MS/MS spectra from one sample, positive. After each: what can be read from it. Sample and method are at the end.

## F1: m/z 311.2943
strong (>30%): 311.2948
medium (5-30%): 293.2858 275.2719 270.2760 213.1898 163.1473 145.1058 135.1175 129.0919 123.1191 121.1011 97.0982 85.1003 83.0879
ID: Composition C20H39O2+; not identified further. Observed at 497 s.

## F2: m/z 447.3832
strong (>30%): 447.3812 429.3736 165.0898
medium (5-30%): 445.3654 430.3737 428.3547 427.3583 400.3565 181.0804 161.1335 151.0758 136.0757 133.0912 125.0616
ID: Likely formula C29H50O3 ([M+H]+, ion C29H51O3+). Observed at 498 s.

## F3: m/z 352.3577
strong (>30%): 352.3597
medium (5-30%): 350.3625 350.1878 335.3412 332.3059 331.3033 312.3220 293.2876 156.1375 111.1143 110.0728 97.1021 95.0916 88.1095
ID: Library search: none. Formula: undetermined. Observed at 499 s.

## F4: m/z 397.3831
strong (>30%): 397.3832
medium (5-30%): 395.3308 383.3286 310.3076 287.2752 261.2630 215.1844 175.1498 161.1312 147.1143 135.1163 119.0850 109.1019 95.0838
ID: Composition C29H49+; not identified further. Observed at 503 s.

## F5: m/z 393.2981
strong (>30%): 393.2978 [precursor] 149.0235 [C8H5O3+]
medium (5-30%): 167.0325 150.0273 109.1020 [C8H13+]
weak (<5%): 391.4071 391.3056 359.2945 281.1776 279.1581 168.0398 121.1023 121.0276 113.1327 [C8H17+]
ID: Ion formula probably C24H41O4+. A better scan would help confirm this. Observed at 504 s.
Ranked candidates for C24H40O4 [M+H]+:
- Muqubilin, CC(=CCCC1(C)CCC(C(C)C(=O)O)OO1)CCC1=C(C)CCCC1(C)C 23%
- C=C1CCCC2C1(C)CCC(C)C2(C)CCC1(C)CCC(C(C)C(=O)O)OO1 10%
- diacarperoxide D, CC1=C(CCC2(C)CCC(C(C)C(=O)O)OO2)C2(C)CCCC(C)(C)C2CC1 3%
- other 64%

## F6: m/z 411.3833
strong (>30%): 127.1123 [C8H15O+] 109.1009 [C8H13+]
medium (5-30%): 394.3744 393.3718 [C26H49O2+ (H2O lost)] 83.0848 [C6H11+] 81.0699 [C6H9+]
weak (<5%): 363.3413 291.3018 267.2646 223.1449 207.2052 151.1494 123.1180 118.0872
ID: Likely formula C26H50O3 ([M+H]+, ion C26H51O3+). A better scan would help confirm this. Observed at 506 s.
Ranked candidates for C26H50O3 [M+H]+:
- 4-(oxolan-2-yl)butan-2-yl octadecanoate, CCCCCCCCCCCCCCCCCC(=O)OC(C)CCC1CCCO1 12%
- octyl (Z,12R)-12-hydroxyoctadec-9-enoate, CCCCCCCCOC(=O)CCCCCCCC=CCC(O)CCCCCC 4%
- other 84%

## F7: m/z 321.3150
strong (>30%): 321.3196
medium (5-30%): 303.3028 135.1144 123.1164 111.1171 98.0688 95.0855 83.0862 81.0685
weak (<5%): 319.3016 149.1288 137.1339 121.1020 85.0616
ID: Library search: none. Formula: undetermined. Neutral losses: H2O to 303.3028. Fragments with one fitting formula: 123.1164 C9H15+, 111.1171 C8H15+, 95.0855 C7H11+. Observed at 507 s.

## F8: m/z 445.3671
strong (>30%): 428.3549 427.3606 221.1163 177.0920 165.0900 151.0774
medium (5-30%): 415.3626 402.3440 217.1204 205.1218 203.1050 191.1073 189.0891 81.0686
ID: Ion formula probably C29H49O3+. Observed at 507 s.

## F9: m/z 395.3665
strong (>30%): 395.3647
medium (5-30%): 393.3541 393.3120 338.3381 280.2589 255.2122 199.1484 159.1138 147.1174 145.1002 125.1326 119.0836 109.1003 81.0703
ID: Ion formula probably C29H47+. A better scan would help confirm this. Observed at 507 s.

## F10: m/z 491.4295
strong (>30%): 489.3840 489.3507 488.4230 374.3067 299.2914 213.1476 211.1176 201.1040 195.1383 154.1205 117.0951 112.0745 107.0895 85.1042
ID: Ion formula probably C28H59O6+. A better scan would help confirm this. Some main peaks are unassigned, so the spectrum may be mixed. Observed at 508 s.

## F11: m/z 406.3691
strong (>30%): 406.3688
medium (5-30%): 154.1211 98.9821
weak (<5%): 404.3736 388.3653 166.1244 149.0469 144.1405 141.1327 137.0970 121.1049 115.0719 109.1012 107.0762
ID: Ion formula probably C26H48NO2+. A better scan would help confirm this. Observed at 510 s.

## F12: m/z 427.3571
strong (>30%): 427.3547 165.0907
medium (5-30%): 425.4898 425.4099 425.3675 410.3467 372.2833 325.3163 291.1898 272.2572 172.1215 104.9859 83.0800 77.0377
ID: Likely formula C29H46O2 ([M+H]+, ion C29H47O2+). Observed at 510 s.

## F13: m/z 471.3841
strong (>30%): 207.1021 [C12H15O3+] 165.0908 [C10H13O2+]
medium (5-30%): 471.3860 [precursor] 469.4254 469.3895 469.3544 468.5323 450.4151 447.0876 305.1302 291.2994 278.2845 208.1035 95.0849 [C7H11+]
ID: Likely formula C31H50O3 ([M+H]+, ion C31H51O3+). Observed at 511 s.
Ranked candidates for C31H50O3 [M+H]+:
- C=C(C)CCCC(C)CCCC(C)CCCC1(C)CCc2c(C)c(OC(C)=O)c(C)c(C)c2O1 19%
- CC(=O)Oc1c(C)c(C)c2c(c1C)CCC(C)(CCCC(C)CCCC(C)CCC=C(C)C)O2 5%
- other 76%

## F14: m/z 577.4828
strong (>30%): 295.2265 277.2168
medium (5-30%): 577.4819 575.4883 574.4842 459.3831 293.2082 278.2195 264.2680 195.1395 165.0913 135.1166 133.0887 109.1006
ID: Composition C36H65O5+; not identified further. Observed at 511 s.

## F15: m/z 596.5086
strong (>30%): 596.5106 579.4807 [C32H67O8+ (NH3 lost)] 295.2275 277.2159 [C18H29O2+] 89.0591
medium (5-30%): 593.5981 580.4827 319.2292 311.2938 [C20H39O2+] 310.3085 285.2850 265.2519 [C18H33O+] 165.1277 [C11H17O+] 133.0860
ID: Ion formula probably C32H70NO8+. A better scan would help confirm this. Observed at 512 s.
Ranked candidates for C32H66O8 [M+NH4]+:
- CCCCCCCCCCCCCCCCCCOCCOCCOCCOCCOCCOCCOCCO 20%
- other 80%

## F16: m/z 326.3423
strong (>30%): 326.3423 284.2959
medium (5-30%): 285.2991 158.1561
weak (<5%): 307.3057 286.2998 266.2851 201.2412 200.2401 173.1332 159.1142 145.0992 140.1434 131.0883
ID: Composition C21H44NO+; not identified further. A better scan would help confirm this. Observed at 512 s.

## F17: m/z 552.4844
strong (>30%): 552.4841 [precursor] 536.4603 535.4548 [C30H63O7+ (NH3 lost)] 534.4886 278.2502 133.0858 89.0589
medium (5-30%): 550.5084 537.4638 311.3001 283.1772 262.2532 [C18H32N+] 177.1127 113.1322 [C8H17+]
ID: Ion formula probably C30H66NO7+. A better scan would help confirm this. Observed at 512 s.
Ranked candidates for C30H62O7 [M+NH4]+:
- CCCCCCCCCCCCCCCCCCOCCOCCOCCOCCOCCOCCO 24%
- CCCCCCCCCCOCCOCCOCCOCCOCCOCCOCCCCCCCC 5%
- other 71%

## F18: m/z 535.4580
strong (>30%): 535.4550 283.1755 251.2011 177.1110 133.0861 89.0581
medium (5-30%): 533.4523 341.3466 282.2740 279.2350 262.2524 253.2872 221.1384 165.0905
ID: Ion formula probably C30H63O7+. A better scan would help confirm this. Observed at 513 s.

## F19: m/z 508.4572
strong (>30%): 508.4636 492.4351 491.4290 [C28H59O6+ (NH3 lost)]
medium (5-30%): 506.4139 493.4359 463.3785 311.2941 239.1489 [C10H23O6+] 177.1127 165.0921 142.0273 133.0842 117.0931 89.0600
ID: Ion formula probably C28H62NO6+. This ion alone may not settle the call. Observed at 514 s.

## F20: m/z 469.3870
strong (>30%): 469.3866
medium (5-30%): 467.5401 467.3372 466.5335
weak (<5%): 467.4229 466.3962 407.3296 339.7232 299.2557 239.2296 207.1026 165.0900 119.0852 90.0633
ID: Ion formula probably C26H54NaO5+. This ion alone may not settle the call. Observed at 514 s.

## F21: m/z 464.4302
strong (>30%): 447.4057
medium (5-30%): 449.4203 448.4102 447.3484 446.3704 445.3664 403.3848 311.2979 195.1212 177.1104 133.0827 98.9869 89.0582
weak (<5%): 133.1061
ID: Ion formula probably C26H58NO5+. Observed at 515 s.

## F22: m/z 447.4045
strong (>30%): 447.4035 [precursor] 195.1230 [C8H19O5+] 133.0859 89.0597
medium (5-30%): 445.2392 431.3603 177.1139 167.0706 99.1154 85.0998
weak (<5%): 445.3770 445.3228 113.1310 90.0652
ID: Likely formula C26H54O5 ([M+H]+, ion C26H55O5+). Observed at 516 s.
Ranked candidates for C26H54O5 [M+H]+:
- 2-[2-[2-(2-octadecoxyethoxy)ethoxy]ethoxy]ethanol, CCCCCCCCCCCCCCCCCCOCCOCCOCCOCCO 49%
- other 51%

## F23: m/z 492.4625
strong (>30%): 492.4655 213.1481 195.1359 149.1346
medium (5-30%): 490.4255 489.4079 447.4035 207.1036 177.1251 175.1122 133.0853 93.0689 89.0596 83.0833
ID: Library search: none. Formula: undetermined. Neutral losses: C2H7N to 447.4035. Fragments with one fitting formula: 133.0853 C6H13O3+, 89.0596 C4H9O2+. Observed at 516 s.

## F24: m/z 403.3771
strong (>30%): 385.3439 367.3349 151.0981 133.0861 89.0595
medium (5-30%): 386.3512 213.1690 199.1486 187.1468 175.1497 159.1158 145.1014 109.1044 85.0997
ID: Ion formula probably C24H51O4+. Some main peaks are unassigned, so the spectrum may be mixed. Observed at 518 s.

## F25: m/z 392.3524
strong (>30%): 392.3525 [precursor] 126.0546 [C6H8NO2+]
medium (5-30%): 127.0594
weak (<5%): 377.3637 376.3599 375.3229 358.7798 336.2826 266.2110 232.1686 197.1376 151.0765 114.0541 99.1185
ID: Ion formula probably C25H46NO2+. Observed at 519 s.

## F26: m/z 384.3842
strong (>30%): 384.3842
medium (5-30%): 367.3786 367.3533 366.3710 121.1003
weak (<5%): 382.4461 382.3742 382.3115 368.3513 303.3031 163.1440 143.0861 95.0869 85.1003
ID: Ion formula probably C24H50NO2+. Observed at 521 s.

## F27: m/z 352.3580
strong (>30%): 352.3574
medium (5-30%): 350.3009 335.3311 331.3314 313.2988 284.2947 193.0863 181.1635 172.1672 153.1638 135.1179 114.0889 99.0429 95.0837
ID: Ion formula probably C23H46NO+. Observed at 523 s.

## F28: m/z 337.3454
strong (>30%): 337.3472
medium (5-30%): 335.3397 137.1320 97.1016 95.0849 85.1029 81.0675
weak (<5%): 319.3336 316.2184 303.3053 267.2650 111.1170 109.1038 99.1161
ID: Ion formula probably C23H45O+. A better scan would help confirm this. Observed at 524 s.

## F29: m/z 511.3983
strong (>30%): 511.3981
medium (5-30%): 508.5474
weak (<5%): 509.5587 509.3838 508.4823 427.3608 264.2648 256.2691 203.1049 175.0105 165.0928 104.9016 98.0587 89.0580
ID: Ion formula probably C28H56NaO6+. A better scan would help confirm this. Observed at 525 s.

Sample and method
Organism: Homo sapiens
Acquired on: maXis impact HD
Study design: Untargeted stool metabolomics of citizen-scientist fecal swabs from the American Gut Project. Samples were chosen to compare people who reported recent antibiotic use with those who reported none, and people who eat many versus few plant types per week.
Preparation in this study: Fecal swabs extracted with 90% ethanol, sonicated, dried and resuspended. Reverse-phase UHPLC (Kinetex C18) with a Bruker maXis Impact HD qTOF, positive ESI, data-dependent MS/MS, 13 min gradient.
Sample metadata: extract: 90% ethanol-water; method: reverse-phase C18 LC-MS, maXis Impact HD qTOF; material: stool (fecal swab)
Data set: American Gut Phase 1 - Metabolomics
